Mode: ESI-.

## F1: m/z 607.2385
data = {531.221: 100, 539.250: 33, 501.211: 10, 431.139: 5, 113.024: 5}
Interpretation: Ranked ion formulas (unconfirmed): C34H41O6P2- 0.49. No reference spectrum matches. Collision energy 30.

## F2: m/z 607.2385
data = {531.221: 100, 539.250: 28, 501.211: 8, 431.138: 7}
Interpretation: Ranked ion formulas (unconfirmed): C23H44O16P- 0.40. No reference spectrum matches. Collision energy 25.

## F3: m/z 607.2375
data = {531.220: 100, 539.249: 33, 532.224: 19, 187.006: 18, 517.103: 10, 518.110: 9, 501.210: 9, 540.252: 7, 113.023: (6, "C3H6NaO3-")}
Interpretation: Ion formula probably C28H40NaO13-. This ion alone may not settle the call. Collision energy 30.

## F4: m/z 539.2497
data = {187.006: 100, 113.023: (83, "C5H5O3-"), 193.034: (59, "C6H9O7-"), 175.024: (45, "C6H7O6-"), 510.241: 43, 481.242: (31, "C25H37O9-"), 75.008: (30, "C2H3O3-"), 365.197: (28, "C20H29O6-"), 85.028: 14, 537.560: 13, 522.242: 12, 188.009: 11, 448.241: 10, 217.988: 9}
Interpretation: Ion formula probably C27H39O11-. Collision energy 20.

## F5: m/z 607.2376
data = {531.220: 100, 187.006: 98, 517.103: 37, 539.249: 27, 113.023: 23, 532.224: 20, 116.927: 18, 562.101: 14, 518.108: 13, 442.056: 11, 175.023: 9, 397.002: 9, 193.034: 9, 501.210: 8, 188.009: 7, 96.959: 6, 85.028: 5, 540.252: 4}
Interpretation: Ion formula probably C28H40NaO13-. This ion alone may not settle the call. Collision energy 25.

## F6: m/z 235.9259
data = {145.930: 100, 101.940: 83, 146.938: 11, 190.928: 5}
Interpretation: Reads as inorganic or metal-containing ion. Collision energy 20.

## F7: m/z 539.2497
data = {113.023: (100, "C5H5O3-"), 75.008: (62, "C2H3O3-"), 193.034: (51, "C6H9O7-"), 175.024: (35, "C6H7O6-"), 85.028: (27, "C4H5O2-"), 71.013: (24, "C3H3O2-"), 510.242: 19, 187.006: 16, 87.008: (15, "C3H3O3-"), 481.243: (13, "C25H37O9-"), 59.013: (13, "C2H3O2-"), 522.242: 12, 334.210: 12, 114.026: 11, 99.007: (11, "C4H3O3-"), 523.248: 8, 365.233: (7, "C21H33O5-"), 72.992: 7, 89.023: (7, "C3H5O3-"), 103.002: 6, 511.245: 6, 333.206: (6, "C20H29O4-"), 365.198: (5, "C20H29O6-"), 101.023: 5, 194.037: 5}
Interpretation: Ion formula probably C27H39O11-. Collision energy 25.

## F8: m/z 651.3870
data = {651.386: (100, "C34H55N2O10- precursor"), 113.024: (1, "C5H5O3-"), 74.024: (1, "C2H4NO2-"), 175.024: (1, "C6H7O6-")}
Interpretation: C34H55N2O10-; most likely C34H56N2O10 as [M-H]-. No structure assigned. This scan alone may not settle the call. Collision energy 25.
Candidates for C34H56N2O10 [M-H]-, with the chance of each: CC(=O)NC1C(OC2CC3CC(O)CCC3(C)C3CCC4(C)C(C(C)CCC(=O)NCC(=O)O)CCC4C23)OC(CO)C(O)C1O, p=12% | CC(=O)NC1C(OC2CCC3(C)C(C2)CC(O)C2C3CCC3(C)C(C(C)CCC(=O)NCC(=O)O)CCC23)OC(CO)C(O)C1O, p=12% | CC(=O)NC1C(OC2CCC3(C)C(CCC4C3CC(O)C3(C)C(C(C)CCC(=O)NCC(=O)O)CCC43)C2)OC(CO)C(O)C1O, p=6% | not listed, p=70%

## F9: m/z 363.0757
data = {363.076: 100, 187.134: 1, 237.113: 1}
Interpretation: Ion formula C14H19O9S-; adduct and structure open. This scan alone may not settle the call. Collision energy 10.

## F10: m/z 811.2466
data = {405.119: (100, "C20H21O9-"), 175.024: (8, "C6H7O6-"), 406.122: 5}
Interpretation: Ion formula probably C40H43O18-. Collision energy 10.

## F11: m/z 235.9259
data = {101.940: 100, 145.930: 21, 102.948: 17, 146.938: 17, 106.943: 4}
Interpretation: Reads as inorganic or metal-containing ion. Collision energy 30.

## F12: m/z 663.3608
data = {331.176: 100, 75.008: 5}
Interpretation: Possibly a dimer of the ion at 331.176. Ranked ion formulas (unconfirmed): C32H55O14- 0.44. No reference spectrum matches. Collision energy 30.

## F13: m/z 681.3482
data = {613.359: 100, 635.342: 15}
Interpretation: Neutral losses: CH2O2 to 635.342. Ranked ion formulas (unconfirmed): C30H53N2O15- 0.37. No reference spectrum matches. Collision energy 25.

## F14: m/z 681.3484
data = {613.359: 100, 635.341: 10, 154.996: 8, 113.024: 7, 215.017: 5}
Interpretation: Neutral losses: CH2O2 to 635.341. Small ions: 113.024 C5H5O3-. Formula: undetermined. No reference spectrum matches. Collision energy 30.

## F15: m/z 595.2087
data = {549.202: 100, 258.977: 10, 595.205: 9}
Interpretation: Neutral losses: CH2O2 to 549.202. Ranked ion formulas (unconfirmed): C25H39O14S- 0.11. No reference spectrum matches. Collision energy 25.

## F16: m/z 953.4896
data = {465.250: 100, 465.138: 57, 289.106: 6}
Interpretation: Ion formula probably C50H74NaO16-. This ion alone may not settle the call. Collision energy 20.

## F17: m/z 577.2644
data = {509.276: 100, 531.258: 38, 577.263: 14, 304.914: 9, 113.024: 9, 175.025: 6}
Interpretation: Neutral losses: CH2O2 to 531.258. Small ions: 113.024 C5H5O3-. Formula: undetermined. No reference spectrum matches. Collision energy 25.

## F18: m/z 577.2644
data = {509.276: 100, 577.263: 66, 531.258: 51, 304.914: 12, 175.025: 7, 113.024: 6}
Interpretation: Neutral losses: CH2O2 to 531.258. Small ions: 113.024 C5H5O3-. Formula: undetermined. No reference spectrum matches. Collision energy 20.

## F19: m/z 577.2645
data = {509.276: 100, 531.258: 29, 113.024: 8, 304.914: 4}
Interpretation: Neutral losses: CH2O2 to 531.258. Small ions: 113.024 C5H5O3-. Formula: undetermined. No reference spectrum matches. Collision energy 30.

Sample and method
Study organism: Homo sapiens
Study: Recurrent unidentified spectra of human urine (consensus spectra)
